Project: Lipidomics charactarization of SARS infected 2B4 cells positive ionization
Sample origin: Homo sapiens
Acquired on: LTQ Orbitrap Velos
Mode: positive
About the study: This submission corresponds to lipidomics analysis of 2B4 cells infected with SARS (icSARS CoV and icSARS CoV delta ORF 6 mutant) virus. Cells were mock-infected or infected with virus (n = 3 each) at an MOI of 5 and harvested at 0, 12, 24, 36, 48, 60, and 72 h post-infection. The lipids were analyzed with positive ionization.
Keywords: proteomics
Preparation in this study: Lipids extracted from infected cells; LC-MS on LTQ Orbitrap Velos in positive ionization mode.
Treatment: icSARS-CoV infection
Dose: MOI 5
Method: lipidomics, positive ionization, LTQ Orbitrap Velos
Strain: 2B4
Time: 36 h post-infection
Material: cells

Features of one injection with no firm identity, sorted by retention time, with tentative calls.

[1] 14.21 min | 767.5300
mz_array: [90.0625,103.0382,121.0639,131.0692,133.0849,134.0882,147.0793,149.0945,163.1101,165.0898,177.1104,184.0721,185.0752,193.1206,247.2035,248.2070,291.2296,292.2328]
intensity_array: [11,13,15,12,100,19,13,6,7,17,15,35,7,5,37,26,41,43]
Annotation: Fragments with one fitting formula: 163.1101 C11H15O+, 149.0945 C10H13O+, 133.0849 C6H13O3+, 131.0692 C6H11O3+, 121.0639 C8H9O+, 103.0382 C4H7O3+.

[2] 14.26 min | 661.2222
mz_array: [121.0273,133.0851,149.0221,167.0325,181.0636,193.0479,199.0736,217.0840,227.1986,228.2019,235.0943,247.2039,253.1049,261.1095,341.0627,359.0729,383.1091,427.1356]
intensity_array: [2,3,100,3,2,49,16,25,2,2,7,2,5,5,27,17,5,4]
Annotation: Assigned ions: 341.0627 C18H13O7+, 217.0840 C13H13O3+, 193.0479 C10H9O4+, 149.0221 C8H5O3+. Best ion formula, uncertain: C36H37O12+.
Ranked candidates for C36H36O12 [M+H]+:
CC1(C)COC(=O)c2ccccc2C(=O)OCCOC(=O)c2ccccc2C(=O)OCC(C)(C)COC(=O)c2ccccc2C(=O)OC1 (in silico): 15%
none of these: 85%

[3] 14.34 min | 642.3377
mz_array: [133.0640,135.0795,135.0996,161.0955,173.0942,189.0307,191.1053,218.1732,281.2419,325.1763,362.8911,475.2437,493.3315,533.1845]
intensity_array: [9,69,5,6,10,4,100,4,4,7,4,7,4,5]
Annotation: Tentatively CC(C)(c1ccc(OCC(O)COc2ccc(C(C)(C)c3ccc(OCC4CO4)cc3)cc2)cc1)c1ccc(OCC2CO2)cc1 (C39H44O7, [M+NH4]+).
Ranked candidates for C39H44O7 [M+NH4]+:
CC(C)(c1ccc(OCC(O)COc2ccc(C(C)(C)c3ccc(OCC4CO4)cc3)cc2)cc1)c1ccc(OCC2CO2)cc1: 67%
none of these: 33%

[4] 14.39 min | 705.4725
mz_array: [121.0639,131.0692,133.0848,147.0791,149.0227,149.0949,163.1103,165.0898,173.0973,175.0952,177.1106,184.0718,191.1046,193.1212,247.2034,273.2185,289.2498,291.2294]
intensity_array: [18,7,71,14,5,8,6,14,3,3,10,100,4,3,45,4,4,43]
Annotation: Fragments with one fitting formula: 165.0898 C10H13O2+, 163.1103 C11H15O+, 149.0949 C10H13O+, 133.0848 C6H13O3+, 131.0692 C6H11O3+, 121.0639 C8H9O+.

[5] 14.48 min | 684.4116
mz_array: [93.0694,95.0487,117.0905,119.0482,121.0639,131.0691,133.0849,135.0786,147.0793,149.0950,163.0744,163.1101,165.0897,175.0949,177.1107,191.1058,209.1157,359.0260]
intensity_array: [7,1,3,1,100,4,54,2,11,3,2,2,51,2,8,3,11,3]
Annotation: Main product ions: 209.1157 C12H17O3+, 177.1107 C8H17O4+, 165.0897 C10H13O2+, 147.0793 C10H11O+, 133.0849 C6H13O3+, 121.0639 C8H9O+. Tentatively OCCOCCOCCOCCOCCOCCOCCOCCOCCOCCOCCOCCOCCOc1ccccc1 (C32H58O14, [M+NH4]+). Likely class: Phenol ethers.
Ranked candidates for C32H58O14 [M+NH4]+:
OCCOCCOCCOCCOCCOCCOCCOCCOCCOCCOCCOCCOCCOc1ccccc1: 57%
none of these: 43%

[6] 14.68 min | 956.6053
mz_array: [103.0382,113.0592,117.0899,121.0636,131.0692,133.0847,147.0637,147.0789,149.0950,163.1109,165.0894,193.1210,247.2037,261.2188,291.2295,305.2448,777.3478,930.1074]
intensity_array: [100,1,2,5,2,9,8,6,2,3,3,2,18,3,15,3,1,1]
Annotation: Fragments with one fitting formula: 133.0847 C6H13O3+, 121.0636 C8H9O+, 103.0382 C4H7O3+.

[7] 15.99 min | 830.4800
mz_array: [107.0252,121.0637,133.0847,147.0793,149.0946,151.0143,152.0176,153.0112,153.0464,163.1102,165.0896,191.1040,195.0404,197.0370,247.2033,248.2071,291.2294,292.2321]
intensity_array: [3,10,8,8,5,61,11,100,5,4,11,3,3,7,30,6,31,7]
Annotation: Fragments with one fitting formula: 133.0847 C6H13O3+, 121.0637 C8H9O+.

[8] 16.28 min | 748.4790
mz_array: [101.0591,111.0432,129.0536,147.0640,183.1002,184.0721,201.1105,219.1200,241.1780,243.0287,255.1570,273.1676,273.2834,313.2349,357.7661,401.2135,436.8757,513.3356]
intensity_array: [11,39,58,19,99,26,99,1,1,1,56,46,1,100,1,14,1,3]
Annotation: Fragments: 313.2349 C18H33O4+, 201.1105 C10H17O4+, 183.1002 C10H15O3+, 129.0536 C6H9O3+. Likely formula C38H66O13 ([M+NH4]+, ion C38H70NO13+).

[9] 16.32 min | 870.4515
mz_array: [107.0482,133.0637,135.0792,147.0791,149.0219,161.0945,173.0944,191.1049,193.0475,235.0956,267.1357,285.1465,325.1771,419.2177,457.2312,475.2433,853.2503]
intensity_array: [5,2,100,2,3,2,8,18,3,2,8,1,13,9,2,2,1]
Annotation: Fragment formulas: 325.1771 C21H25O3+, 191.1049 C12H15O2+, 135.0792 C9H11O+. Likely formula C54H60O9 ([M+NH4]+, ion C54H64NO9+).
Ranked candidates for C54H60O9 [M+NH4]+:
CC(C)(c1ccc(O)cc1)c1ccc(OCC(O)COc2ccc(C(C)(C)c3ccc(OCC(O)COc4ccc(C(C)(C)c5ccc(OCC6CO6)cc5)cc4)cc3)cc2)cc1 (in silico): 20%
CC1(C)c2ccc(cc2)OCC(O)COc2ccc(cc2)C(C)(C)c2ccc(cc2)OCC(O)COc2ccc(cc2)C(C)(C)c2ccc(cc2)OCC(O)COc2ccc1cc2: 4%
none of these: 76%

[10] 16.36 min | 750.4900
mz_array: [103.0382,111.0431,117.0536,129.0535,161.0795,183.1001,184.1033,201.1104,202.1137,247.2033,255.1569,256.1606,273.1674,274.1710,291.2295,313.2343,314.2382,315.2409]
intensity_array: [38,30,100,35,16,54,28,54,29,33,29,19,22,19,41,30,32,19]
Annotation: Fragments with one fitting formula: 161.0795 C7H13O4+, 129.0535 C6H9O3+, 117.0536 C5H9O3+, 111.0431 C6H7O2+, 103.0382 C4H7O3+.

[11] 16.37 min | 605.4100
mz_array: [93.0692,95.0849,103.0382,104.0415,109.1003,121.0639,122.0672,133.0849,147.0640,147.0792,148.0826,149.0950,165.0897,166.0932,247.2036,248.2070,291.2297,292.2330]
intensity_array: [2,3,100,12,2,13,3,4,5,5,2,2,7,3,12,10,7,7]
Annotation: Fragments with one fitting formula: 121.0639 C8H9O+, 103.0382 C4H7O3+. Tentative formulas, best first: C34H57N2O7+ 0.39.

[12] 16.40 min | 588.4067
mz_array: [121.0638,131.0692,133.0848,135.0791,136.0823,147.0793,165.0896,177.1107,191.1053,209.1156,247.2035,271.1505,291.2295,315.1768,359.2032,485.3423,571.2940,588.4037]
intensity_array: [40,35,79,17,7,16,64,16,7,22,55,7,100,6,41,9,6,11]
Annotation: Likely formula C31H54O9 ([M+NH4]+, ion C31H58NO9+).
Ranked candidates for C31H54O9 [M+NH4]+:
CCCCCCCCCc1ccc(OCCOCCOCCOCCOCCOCCOCCC(=O)OC)cc1: 48%
CCCCCCCCCc1ccc(OCCOCCOCCOCCOCCOCCOCCCC(=O)O)cc1: 15%
none of these: 37%

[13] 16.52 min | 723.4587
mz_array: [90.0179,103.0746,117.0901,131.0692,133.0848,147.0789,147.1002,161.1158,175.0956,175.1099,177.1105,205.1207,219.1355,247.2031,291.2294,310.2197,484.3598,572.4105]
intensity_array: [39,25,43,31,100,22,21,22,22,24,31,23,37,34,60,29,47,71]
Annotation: Fragments with one fitting formula: 161.1158 C8H17O3+, 147.1002 C7H15O3+, 133.0848 C6H13O3+, 131.0692 C6H11O3+, 117.0901 C6H13O2+, 103.0746 C5H11O2+.

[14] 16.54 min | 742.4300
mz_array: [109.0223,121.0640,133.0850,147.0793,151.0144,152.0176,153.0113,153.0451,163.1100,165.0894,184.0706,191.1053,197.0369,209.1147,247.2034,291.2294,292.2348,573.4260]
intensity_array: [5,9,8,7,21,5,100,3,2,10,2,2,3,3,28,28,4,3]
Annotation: Fragments with one fitting formula: 133.0850 C6H13O3+, 121.0640 C8H9O+.

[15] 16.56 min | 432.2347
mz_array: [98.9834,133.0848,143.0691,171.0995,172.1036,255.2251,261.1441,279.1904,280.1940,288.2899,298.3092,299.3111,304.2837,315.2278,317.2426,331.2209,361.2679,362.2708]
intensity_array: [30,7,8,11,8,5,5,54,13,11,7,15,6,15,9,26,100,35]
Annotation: Best ion formula, uncertain: C24H34NO6+. This scan alone may not settle the call. Much of the strong signal is not assigned to this ion.

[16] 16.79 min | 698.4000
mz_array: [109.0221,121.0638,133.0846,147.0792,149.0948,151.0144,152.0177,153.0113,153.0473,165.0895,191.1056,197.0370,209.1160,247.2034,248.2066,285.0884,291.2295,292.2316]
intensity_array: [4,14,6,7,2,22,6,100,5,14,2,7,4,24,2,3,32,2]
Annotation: Fragments with one fitting formula: 133.0846 C6H13O3+, 121.0638 C8H9O+.

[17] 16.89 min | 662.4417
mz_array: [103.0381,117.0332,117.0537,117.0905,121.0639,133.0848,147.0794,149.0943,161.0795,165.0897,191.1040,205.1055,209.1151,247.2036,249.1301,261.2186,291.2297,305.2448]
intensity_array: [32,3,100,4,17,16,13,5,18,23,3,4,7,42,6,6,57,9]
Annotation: Fragment formulas: 291.2297 C19H31O2+, 247.2036 C17H27O+, 117.0537 C5H9O3+, 103.0381 C4H7O3+. Tentatively CCCCCCCCCc1ccc(OCCOCCOCCOCCOCCOCCOCCOCCOCC(=O)OC)cc1 or a related isomer (C34H60O11, [M+NH4]+).
Ranked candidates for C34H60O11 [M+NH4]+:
CCCCCCCCCc1ccc(OCCOCCOCCOCCOCCOCCOCCOCCOCC(=O)OC)cc1: 41%
CCCCCCCCCc1ccc(OCCOCCOCCOCCOCCOCCOCCOCCOCCC(=O)O)cc1: 17%
none of these: 42%

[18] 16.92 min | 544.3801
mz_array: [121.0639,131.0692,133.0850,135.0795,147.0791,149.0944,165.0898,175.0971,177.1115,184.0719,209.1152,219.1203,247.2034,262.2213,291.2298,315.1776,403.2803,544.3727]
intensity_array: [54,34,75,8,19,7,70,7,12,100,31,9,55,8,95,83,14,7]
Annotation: Fragments with one fitting formula: 135.0795 C9H11O+, 133.0850 C6H13O3+, 131.0692 C6H11O3+, 121.0639 C8H9O+.

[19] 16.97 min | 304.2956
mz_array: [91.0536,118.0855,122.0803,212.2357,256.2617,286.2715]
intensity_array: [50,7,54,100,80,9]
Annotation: Fragments with one fitting formula: 118.0855 C5H12NO2+, 91.0536 C7H7+.

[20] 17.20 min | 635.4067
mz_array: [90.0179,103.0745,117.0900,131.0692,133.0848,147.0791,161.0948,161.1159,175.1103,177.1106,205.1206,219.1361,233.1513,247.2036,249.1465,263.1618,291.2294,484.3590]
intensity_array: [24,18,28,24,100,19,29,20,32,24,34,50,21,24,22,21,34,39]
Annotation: Fragments with one fitting formula: 161.1159 C8H17O3+, 133.0848 C6H13O3+, 131.0692 C6H11O3+, 117.0900 C6H13O2+, 103.0745 C5H11O2+. Tentative formulas, best first: C31H59N2O11+ 0.08.

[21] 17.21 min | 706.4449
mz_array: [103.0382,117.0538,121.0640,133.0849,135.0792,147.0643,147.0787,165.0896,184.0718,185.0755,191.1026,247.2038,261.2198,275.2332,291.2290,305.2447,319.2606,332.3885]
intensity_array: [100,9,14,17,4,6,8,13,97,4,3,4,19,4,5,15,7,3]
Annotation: Fragments with one fitting formula: 147.0643 C6H11O4+, 133.0849 C6H13O3+, 121.0640 C8H9O+, 117.0538 C5H9O3+, 103.0382 C4H7O3+.

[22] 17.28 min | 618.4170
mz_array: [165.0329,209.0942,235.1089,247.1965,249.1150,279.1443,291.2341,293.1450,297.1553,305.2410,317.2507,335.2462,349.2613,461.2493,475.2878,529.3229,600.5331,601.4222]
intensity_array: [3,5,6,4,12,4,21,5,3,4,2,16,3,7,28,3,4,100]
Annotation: Best ion formula, uncertain: C32H60NO10+. This scan alone may not settle the call.

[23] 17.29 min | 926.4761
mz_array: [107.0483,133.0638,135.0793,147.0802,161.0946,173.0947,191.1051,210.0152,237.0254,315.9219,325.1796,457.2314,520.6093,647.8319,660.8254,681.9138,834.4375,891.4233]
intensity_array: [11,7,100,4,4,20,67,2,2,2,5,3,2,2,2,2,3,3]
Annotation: Main product ions: 191.1051 C12H15O2+, 135.0793 C9H11O+. Tentatively CC(C)(c1ccc(OCC(O)COc2ccc(C(C)(C)c3ccc(OCC4CO4)cc3)cc2)cc1)c1ccc(OCC(O)COc2ccc(C(C)(C)c3ccc(OCC4CO4)cc3)cc2)cc1 (C57H64O10, [M+NH4]+).
Ranked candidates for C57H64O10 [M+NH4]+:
CC(C)(c1ccc(OCC(O)COc2ccc(C(C)(C)c3ccc(OCC4CO4)cc3)cc2)cc1)c1ccc(OCC(O)COc2ccc(C(C)(C)c3ccc(OCC4CO4)cc3)cc2)cc1: 63%
none of these: 37%

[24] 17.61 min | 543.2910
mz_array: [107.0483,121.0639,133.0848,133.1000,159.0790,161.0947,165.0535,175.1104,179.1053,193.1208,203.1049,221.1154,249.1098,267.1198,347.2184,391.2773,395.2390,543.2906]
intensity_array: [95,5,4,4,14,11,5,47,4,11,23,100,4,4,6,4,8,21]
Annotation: Fragments with one fitting formula: 121.0639 C8H9O+, 107.0483 C7H7O+. Tentative formulas, best first: C31H43O8+ 0.88.

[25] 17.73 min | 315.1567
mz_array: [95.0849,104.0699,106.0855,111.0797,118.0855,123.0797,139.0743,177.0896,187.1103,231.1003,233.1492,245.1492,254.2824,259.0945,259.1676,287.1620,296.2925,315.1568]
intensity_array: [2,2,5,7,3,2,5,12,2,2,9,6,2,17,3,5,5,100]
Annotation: Mass differences fit CO to 287.1620, C4H8 to 259.0945. Best ion formula, uncertain: C19H23O4+. This scan alone may not settle the call.
